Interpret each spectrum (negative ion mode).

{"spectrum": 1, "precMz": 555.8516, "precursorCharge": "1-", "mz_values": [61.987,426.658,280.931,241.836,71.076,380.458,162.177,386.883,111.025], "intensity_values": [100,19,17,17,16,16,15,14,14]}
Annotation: Reads as inorganic or metal-containing ion. tR 4.8 min. Collision energy 30.

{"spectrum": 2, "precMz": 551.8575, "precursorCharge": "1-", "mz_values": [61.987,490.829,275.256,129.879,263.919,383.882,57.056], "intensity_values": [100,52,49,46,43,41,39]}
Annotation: Reads as inorganic or metal-containing ion. tR 5.0 min. Collision energy 30.

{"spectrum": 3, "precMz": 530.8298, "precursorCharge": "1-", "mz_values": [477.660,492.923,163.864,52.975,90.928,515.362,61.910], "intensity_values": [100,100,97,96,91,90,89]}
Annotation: Reads as inorganic or metal-containing ion. tR 5.1 min. Collision energy 30.

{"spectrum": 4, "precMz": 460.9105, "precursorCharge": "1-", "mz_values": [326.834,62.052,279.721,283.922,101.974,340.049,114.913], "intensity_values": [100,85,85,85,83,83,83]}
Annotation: Reads as inorganic or metal-containing ion. tR 5.2 min. Collision energy 30.

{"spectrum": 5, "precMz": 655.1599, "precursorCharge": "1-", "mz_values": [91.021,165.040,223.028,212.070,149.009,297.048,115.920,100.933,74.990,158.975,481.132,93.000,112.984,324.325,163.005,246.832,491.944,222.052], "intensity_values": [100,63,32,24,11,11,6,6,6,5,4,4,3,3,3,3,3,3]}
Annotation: No confident formula. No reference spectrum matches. tR 5.1 min. Collision energy 30.

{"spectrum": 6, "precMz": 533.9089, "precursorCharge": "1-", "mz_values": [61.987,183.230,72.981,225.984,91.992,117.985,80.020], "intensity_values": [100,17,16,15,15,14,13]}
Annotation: Reads as inorganic or metal-containing ion. tR 5.0 min. Collision energy 30.

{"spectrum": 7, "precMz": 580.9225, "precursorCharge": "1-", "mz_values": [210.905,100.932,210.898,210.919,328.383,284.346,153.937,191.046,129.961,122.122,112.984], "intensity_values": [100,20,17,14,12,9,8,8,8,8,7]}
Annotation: Reads as inorganic or metal-containing ion. tR 5.2 min. Collision energy 30.

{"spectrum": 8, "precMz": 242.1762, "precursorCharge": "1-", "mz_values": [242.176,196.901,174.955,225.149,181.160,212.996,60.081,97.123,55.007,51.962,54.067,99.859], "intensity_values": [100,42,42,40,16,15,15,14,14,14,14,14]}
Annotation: Ion formula probably C13H24NO3-. This spectrum alone may not be enough to confirm it. tR 4.9 min. Collision energy 30.

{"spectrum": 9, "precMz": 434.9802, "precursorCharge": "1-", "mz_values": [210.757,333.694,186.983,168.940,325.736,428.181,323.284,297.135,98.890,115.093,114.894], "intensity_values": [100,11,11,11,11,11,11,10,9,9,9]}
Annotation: Reads as inorganic or metal-containing ion. tR 4.9 min. Collision energy 30.

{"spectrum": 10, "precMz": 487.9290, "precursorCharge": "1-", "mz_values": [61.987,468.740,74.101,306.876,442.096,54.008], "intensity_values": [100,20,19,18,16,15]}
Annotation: Reads as inorganic or metal-containing ion. tR 5.2 min. Collision energy 30.

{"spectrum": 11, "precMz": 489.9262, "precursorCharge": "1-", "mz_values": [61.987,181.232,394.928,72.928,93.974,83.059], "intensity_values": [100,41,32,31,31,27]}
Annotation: Reads as inorganic or metal-containing ion. tR 5.0 min. Collision energy 30.

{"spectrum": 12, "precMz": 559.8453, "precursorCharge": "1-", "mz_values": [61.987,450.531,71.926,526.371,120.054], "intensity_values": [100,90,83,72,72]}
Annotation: Reads as inorganic or metal-containing ion. tR 4.9 min. Collision energy 30.

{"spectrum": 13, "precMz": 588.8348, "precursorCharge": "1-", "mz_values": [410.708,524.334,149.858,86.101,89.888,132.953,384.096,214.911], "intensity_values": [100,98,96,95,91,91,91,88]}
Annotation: Reads as inorganic or metal-containing ion. tR 5.1 min. Collision energy 30.

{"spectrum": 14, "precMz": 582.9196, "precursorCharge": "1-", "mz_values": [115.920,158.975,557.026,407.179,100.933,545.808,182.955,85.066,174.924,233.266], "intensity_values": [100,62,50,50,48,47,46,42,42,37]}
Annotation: Reads as inorganic or metal-containing ion. tR 5.2 min. Collision energy 30.

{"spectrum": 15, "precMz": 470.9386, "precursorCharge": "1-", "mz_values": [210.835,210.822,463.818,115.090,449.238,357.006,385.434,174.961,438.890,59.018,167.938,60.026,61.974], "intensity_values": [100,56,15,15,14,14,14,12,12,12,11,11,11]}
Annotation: Reads as inorganic or metal-containing ion. tR 4.9 min. Collision energy 30.

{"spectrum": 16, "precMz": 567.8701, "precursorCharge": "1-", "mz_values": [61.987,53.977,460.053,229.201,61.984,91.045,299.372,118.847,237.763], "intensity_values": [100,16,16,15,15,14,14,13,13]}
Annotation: Reads as inorganic or metal-containing ion. tR 5.0 min. Collision energy 30.

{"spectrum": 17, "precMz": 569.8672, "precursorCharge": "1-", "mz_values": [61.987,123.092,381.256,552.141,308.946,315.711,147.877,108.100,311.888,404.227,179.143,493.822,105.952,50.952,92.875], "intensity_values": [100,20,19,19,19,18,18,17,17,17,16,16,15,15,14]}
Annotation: Reads as inorganic or metal-containing ion. tR 4.8 min. Collision energy 30.

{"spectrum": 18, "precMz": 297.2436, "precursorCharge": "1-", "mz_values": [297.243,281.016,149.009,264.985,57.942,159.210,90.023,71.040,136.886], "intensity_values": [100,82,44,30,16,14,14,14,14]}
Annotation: Ion formula probably C18H33O3-. The spectrum may be mixed. tR 5.2 min. Collision energy 30.

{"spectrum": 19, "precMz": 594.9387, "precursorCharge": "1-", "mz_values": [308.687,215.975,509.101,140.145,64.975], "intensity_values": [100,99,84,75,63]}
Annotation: Reads as inorganic or metal-containing ion. tR 5.1 min. Collision energy 30.

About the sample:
Acquired on: Thermo Q Exactive HF-X Orbitrap
Study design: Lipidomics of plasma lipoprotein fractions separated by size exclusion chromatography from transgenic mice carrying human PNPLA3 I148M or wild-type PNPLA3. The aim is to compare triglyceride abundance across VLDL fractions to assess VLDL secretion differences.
Run type: pooled QC
Method: reversed phase C30, polarity switching
Run details: sec fraction: QC Pool; material: Blood (plasma); sample source: Plasma VLDL Fraction
Data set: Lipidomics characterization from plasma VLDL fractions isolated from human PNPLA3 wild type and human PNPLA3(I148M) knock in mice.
